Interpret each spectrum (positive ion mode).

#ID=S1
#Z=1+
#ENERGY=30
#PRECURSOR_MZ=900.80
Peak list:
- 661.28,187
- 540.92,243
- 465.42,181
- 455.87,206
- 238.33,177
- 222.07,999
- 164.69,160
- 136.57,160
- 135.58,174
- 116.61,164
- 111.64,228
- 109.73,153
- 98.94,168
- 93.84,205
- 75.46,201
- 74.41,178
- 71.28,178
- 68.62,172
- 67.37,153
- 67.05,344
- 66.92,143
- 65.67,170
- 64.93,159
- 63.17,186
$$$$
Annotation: Ion formula C55H107NNaO6+; adduct and structure open. This ion alone may not settle the call. Elutes at 1283 s.

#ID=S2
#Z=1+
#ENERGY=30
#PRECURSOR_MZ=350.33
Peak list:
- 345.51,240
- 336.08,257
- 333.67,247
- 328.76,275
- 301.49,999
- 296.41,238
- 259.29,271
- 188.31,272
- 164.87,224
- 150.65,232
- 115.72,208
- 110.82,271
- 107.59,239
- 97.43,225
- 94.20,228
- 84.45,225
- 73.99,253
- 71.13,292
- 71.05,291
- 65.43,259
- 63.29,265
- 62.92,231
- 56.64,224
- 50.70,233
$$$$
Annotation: Tentative composition C19H44NO4+. This scan alone may not settle the call. Elutes at 1281 s.

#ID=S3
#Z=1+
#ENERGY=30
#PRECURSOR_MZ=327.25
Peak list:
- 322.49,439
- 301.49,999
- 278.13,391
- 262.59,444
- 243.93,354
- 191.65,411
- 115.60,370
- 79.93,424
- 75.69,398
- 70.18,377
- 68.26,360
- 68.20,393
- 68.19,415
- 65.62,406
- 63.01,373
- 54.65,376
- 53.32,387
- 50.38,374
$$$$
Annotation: Tentative composition C17H36NaO4+. This ion alone may not settle the call. Elutes at 1279 s.

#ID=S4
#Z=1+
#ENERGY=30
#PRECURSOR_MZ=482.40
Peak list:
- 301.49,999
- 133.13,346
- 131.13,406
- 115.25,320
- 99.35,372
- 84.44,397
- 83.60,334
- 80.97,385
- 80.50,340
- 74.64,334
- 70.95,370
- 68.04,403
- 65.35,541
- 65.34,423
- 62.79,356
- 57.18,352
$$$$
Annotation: Ion formula C25H56NO7+; adduct and structure open. This scan alone may not settle the call. Elutes at 1275 s.

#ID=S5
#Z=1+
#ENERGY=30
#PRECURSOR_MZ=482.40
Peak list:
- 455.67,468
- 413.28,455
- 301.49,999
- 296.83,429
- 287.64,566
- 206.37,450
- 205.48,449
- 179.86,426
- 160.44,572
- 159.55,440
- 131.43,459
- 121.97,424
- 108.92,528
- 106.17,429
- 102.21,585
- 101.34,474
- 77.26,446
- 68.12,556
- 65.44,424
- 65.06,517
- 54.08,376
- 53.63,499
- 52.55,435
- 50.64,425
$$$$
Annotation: Ion formula C25H56NO7+; adduct and structure open. This scan alone may not settle the call. Elutes at 1280 s.

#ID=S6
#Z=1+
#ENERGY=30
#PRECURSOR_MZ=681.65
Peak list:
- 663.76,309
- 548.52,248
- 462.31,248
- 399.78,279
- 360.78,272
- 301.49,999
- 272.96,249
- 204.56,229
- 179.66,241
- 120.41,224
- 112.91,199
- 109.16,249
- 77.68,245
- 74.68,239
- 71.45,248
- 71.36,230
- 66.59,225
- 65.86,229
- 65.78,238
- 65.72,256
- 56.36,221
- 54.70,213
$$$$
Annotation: Ion formula C42H85N2O4+; adduct and structure open. This scan alone may not settle the call. Elutes at 1272 s.

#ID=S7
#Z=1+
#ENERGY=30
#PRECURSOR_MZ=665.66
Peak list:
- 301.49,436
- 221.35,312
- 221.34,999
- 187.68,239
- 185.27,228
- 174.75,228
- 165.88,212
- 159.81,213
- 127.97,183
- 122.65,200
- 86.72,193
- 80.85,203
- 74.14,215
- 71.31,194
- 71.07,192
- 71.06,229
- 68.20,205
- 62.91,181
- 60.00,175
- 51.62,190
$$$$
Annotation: Tentative composition C42H85N2O3+. This scan alone may not settle the call. Elutes at 1275 s.

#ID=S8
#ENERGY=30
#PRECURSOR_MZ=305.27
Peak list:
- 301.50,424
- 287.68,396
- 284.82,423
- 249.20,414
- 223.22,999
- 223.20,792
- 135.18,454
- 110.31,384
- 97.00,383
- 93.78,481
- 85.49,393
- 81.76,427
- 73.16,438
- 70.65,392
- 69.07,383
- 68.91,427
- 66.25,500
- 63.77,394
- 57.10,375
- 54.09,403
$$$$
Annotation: Tentative composition C17H37O4+. This ion alone may not settle the call. Elutes at 1278 s.

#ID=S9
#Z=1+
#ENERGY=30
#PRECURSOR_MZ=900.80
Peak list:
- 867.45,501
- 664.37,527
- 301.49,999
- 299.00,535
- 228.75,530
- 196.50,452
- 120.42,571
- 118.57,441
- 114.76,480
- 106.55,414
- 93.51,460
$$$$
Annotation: Ion formula C55H107NNaO6+; adduct and structure open. This ion alone may not settle the call. Elutes at 1277 s.

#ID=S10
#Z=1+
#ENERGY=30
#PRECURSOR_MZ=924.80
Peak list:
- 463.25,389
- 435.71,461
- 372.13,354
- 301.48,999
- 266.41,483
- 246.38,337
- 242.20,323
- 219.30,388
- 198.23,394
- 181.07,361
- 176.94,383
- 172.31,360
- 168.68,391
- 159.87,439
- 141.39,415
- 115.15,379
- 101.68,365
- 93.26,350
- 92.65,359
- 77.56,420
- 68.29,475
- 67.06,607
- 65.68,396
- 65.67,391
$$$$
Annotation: Tentative composition C57H107NNaO6+. This ion alone may not settle the call. Elutes at 1274 s.

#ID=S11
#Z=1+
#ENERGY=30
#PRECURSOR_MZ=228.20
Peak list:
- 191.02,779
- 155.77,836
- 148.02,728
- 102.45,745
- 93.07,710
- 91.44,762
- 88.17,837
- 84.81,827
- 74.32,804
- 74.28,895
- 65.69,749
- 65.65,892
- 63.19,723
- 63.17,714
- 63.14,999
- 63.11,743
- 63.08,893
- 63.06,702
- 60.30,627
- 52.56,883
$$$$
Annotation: Ion formula C13H26NO2+; adduct and structure open. This scan alone may not settle the call. Elutes at 1273 s.

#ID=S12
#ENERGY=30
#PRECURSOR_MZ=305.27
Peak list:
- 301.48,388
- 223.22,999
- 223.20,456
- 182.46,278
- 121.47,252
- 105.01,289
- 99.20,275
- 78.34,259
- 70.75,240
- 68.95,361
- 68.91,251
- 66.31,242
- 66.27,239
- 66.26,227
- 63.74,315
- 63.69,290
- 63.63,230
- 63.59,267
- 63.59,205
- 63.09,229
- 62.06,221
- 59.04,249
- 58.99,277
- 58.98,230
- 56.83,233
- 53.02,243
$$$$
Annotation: Tentative composition C17H37O4+. This ion alone may not settle the call. Elutes at 1272 s.

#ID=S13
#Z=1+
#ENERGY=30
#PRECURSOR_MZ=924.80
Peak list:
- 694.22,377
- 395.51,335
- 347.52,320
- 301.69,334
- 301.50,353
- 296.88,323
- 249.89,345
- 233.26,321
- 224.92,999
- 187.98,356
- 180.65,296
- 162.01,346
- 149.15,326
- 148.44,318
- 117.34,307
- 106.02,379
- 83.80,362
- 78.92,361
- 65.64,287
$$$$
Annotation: Tentative composition C57H107NNaO6+. This ion alone may not settle the call. Elutes at 1279 s.

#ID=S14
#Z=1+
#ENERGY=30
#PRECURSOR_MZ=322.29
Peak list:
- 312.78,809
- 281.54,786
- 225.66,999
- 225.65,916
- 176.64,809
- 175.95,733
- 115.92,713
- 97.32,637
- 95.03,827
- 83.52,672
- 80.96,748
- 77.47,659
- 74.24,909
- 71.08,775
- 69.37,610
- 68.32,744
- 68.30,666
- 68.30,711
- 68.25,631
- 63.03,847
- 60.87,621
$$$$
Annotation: Tentative composition C17H40NO4+. This scan alone may not settle the call. Elutes at 1273 s.

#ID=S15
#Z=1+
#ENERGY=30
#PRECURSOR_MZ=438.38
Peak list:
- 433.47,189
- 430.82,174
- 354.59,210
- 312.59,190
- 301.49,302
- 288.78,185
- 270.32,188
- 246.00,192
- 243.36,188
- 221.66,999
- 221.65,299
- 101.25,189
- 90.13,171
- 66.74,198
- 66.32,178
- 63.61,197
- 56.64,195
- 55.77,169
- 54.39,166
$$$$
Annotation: Ion formula C23H52NO6+; adduct and structure open. This scan alone may not settle the call. Elutes at 1273 s.

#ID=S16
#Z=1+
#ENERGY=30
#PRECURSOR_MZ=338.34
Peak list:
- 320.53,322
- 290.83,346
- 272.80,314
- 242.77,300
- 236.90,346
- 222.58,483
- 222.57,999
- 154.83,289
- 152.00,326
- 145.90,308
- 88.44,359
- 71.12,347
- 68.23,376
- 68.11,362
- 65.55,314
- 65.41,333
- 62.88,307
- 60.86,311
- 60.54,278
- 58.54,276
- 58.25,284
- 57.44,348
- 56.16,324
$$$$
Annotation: Tentative composition C22H44NO+. This scan alone may not settle the call. Elutes at 1281 s.

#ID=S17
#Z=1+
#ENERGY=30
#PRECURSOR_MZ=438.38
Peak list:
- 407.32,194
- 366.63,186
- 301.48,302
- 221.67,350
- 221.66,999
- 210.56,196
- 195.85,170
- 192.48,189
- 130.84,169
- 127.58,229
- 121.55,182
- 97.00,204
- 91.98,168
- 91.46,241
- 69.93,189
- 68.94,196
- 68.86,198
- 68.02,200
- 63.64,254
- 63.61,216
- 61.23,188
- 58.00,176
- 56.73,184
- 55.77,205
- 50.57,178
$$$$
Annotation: Ion formula C23H52NO6+; adduct and structure open. This scan alone may not settle the call. Elutes at 1279 s.

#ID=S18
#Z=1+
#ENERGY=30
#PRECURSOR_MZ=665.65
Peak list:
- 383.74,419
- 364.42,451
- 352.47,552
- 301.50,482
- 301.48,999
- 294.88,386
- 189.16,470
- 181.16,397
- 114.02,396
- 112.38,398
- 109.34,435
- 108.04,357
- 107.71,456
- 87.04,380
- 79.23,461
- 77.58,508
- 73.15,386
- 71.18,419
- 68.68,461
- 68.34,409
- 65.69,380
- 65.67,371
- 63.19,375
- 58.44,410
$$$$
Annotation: Tentative composition C42H85N2O3+. This scan alone may not settle the call. Elutes at 1281 s.

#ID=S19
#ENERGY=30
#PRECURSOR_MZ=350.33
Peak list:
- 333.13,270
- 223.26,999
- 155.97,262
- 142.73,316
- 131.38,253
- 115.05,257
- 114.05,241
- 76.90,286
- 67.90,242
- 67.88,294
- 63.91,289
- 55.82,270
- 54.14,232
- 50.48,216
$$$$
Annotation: Tentative composition C19H44NO4+. This scan alone may not settle the call. Elutes at 1276 s.

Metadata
MS platform: Thermo Q Exactive HF-X Orbitrap
Run type: pooled QC
Method: reversed phase C30, polarity switching
Run details: material: Blood (plasma); chromatography: Reversed phase; Thermo Accucore C30 (150 x 2.1 mm, 2.6 µm); sample source: Plasma VLDL Fraction; sec fraction: QC Pool
Data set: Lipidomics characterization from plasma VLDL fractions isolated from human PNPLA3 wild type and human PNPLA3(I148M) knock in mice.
